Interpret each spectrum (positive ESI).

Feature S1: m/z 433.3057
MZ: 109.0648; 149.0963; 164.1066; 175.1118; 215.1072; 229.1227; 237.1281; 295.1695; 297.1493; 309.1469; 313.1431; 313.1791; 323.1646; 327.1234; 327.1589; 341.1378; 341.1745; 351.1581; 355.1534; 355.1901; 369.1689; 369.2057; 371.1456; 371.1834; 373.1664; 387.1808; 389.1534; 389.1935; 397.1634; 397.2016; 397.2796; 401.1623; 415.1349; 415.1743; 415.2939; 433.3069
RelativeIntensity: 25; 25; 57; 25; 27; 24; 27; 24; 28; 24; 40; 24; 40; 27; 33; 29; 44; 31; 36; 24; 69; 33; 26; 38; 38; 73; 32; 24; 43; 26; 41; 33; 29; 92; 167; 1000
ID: Losses from the precursor: H2O to 415.2939. Small ions: 164.1066 C10H14NO+, 109.0648 C7H9O+. No confident formula. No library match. Eluted at 316 s.

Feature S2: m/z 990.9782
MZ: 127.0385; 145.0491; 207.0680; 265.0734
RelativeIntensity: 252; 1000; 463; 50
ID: Small ions: 145.0491 C6H9O4+, 127.0385 C6H7O3+. No confident formula. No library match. Eluted at 432 s.

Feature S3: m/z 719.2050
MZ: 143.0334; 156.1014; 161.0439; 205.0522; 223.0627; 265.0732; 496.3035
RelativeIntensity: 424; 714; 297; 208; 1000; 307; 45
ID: Small ions: 161.0439 C6H9O5+, 156.1014 C8H14NO2+, 143.0334 C6H7O4+. No confident formula. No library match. Eluted at 426 s.

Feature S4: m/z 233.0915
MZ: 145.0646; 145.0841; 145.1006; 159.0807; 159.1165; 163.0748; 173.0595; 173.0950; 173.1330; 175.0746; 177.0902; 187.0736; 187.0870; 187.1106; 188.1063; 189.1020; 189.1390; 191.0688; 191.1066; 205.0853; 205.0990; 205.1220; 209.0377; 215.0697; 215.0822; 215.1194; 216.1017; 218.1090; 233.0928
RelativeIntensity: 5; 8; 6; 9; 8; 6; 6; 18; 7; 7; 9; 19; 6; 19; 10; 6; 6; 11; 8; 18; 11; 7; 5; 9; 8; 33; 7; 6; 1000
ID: Losses from the precursor: CO2 to 189.1020. Small ions: 145.1006 C11H13+. No confident formula. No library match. Eluted at 191 s.

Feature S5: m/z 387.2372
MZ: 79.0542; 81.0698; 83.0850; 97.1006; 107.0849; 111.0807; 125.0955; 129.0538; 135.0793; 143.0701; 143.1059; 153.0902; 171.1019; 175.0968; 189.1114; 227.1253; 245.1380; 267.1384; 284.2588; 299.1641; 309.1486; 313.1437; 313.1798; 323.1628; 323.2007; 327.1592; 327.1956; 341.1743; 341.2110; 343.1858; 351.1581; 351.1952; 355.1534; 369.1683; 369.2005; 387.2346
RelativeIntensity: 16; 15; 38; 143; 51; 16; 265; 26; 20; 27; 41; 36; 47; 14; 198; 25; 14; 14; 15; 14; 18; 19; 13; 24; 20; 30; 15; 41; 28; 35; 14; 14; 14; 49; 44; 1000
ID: Ion formula probably C20H35O7+. (p = 0.81). Eluted at 398 s.
Assigned peaks: 387.2346 = C20H35O7+ (precursor); 245.1380 = C12H21O5+; 189.1114 = C9H17O4+; 153.0902 = C9H13O2+; 143.1059 = C8H15O2+; 143.0701 = C7H11O3+; 135.0793 = C9H11O+; 129.0538 = C6H9O3+; 125.0955 = C8H13O+; 111.0807 = C7H11O+; 107.0849 = C8H11+; 97.1006 = C7H13+; 83.0850 = C6H11+; 81.0698 = C6H9+; 79.0542 = C6H7+

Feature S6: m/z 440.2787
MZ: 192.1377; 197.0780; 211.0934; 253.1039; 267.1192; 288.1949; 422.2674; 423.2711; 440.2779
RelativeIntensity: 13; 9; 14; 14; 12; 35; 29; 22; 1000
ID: Ion formula probably C27H38NO4+. (p = 0.73). Eluted at 383 s.
Assigned peaks: 440.2779 = C27H38NO4+ (precursor); 422.2674 = C27H36NO3+ loss of H2O; 288.1949 = C18H26NO2+; 192.1377 = C12H18NO+

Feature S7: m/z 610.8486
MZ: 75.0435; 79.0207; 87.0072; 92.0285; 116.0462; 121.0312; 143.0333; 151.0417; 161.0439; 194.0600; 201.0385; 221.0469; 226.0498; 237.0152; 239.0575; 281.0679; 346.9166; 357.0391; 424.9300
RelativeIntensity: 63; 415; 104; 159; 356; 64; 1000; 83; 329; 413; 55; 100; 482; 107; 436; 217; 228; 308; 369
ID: Small ions: 161.0439 C6H9O5+, 143.0333 C6H7O4+, 87.0072 C3H3O3+, 75.0435 C3H7O2+. No confident formula. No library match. Eluted at 313 s.

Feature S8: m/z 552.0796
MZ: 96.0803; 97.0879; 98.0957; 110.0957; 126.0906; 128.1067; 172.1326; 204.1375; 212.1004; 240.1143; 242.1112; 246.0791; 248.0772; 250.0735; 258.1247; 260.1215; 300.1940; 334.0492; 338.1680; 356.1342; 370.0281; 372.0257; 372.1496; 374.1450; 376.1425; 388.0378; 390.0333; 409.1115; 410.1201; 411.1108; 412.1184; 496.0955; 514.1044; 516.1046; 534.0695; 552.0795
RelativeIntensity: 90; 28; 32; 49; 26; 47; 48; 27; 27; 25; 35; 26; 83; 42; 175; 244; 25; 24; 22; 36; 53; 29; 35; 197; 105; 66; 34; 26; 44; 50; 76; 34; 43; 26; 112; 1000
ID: Small ions: 172.1326 C9H18NO2+, 128.1067 C7H14NO+, 126.0906 C7H12NO+, 110.0957 C7H12N+, 98.0957 C6H12N+, 96.0803 C6H10N+. No confident formula. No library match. Eluted at 452 s.

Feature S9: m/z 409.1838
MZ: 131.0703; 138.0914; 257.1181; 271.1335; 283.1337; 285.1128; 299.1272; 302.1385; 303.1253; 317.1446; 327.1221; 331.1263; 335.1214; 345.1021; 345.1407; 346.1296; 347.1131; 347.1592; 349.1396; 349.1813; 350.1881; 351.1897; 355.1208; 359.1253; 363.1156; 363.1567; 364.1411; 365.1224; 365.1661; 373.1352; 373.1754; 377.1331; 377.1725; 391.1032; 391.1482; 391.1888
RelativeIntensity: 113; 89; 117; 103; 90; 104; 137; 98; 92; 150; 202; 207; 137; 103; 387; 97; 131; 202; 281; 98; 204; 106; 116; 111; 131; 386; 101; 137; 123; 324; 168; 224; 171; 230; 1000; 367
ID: Ion formula probably C16H34KO9+. Another ion of the same compound would help confirm this. Eluted at 195 s.

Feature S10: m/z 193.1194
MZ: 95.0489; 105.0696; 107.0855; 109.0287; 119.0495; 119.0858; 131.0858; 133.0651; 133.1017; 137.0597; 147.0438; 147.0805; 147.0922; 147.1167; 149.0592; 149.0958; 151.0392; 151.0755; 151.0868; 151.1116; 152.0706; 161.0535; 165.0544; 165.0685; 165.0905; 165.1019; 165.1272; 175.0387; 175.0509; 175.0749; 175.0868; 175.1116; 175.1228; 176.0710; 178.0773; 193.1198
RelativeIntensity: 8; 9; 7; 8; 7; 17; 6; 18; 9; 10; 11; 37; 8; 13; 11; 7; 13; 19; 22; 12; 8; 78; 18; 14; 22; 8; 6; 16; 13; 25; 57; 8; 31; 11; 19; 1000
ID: Small ions: 165.1019 C9H13N2O+, 151.1116 C10H15O+, 149.0958 C10H13O+. No confident formula. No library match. Eluted at 149 s.

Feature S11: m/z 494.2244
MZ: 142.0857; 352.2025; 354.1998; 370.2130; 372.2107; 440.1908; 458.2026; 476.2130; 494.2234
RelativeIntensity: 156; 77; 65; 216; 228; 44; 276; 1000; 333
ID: Losses from the precursor: H2O to 476.2130, 2 H2O to 458.2026. Small ions: 142.0857 C7H12NO2+. No confident formula. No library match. Eluted at 334 s.

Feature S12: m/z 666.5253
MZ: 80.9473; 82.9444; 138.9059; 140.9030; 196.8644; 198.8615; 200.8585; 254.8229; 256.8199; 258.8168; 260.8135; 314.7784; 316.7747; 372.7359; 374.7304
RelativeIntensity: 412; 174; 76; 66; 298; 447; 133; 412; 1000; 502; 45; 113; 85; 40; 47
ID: Likely inorganic or metal-containing ion. (p = 0.80). Eluted at 36 s.

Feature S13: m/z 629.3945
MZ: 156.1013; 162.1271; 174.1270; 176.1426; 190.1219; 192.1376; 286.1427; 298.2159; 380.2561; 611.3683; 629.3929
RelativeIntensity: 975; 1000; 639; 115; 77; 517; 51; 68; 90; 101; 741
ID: Small ions: 174.1270 C12H16N+, 162.1271 C11H16N+, 156.1013 C8H14NO2+. Formula candidates: C39H53N2O5+ (score 0.47, explains 88%). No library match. Eluted at 419 s.

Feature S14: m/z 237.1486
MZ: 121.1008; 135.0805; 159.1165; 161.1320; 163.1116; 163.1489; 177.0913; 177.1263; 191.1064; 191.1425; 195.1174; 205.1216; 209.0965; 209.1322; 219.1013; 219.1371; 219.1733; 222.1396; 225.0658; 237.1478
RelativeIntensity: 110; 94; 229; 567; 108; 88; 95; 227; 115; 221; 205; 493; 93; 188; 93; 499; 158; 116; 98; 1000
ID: Likely formula C14H20O3 ([M+H]+, ion C14H21O3+). This scan alone may not settle the call. (p = 0.73). Eluted at 500 s.
Assigned peaks: 237.1478 = C14H21O3+ (precursor); 219.1371 = C14H19O2+ loss of H2O; 205.1216 = C13H17O2+ loss of CH4O; 191.1425 = C13H19O+ loss of CH2O2; 191.1064 = C12H15O2+ loss of C2H6O; 177.1263 = C12H17O+ loss of C2H4O2; 163.1116 = C11H15O+ loss of C3H6O2; 161.1320 = C12H17+ loss of C2H4O3; 159.1165 = C12H15+ loss of C2H6O3; 135.0805 = C9H11O+; 121.1008 = C9H13+

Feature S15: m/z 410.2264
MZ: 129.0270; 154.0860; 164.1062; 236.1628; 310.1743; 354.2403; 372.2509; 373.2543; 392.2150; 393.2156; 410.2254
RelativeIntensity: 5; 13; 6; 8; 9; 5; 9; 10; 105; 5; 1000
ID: Losses from the precursor: H2O to 392.2150. Small ions: 164.1062 C10H14NO+, 154.0860 C8H12NO2+. No confident formula. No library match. Eluted at 311 s.

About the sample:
Source given for the study: environmental samples
Mass spectrometer: LTQ Orbitrap Elite
Sample metadata: setting: pier ocean water; latitude and longitude as deposited: 32.87 N, 117.26 W; extract: PPL solid-phase extraction; material: seawater or river water; method: LC-MS/MS positive mode, LTQ Orbitrap Elite
Data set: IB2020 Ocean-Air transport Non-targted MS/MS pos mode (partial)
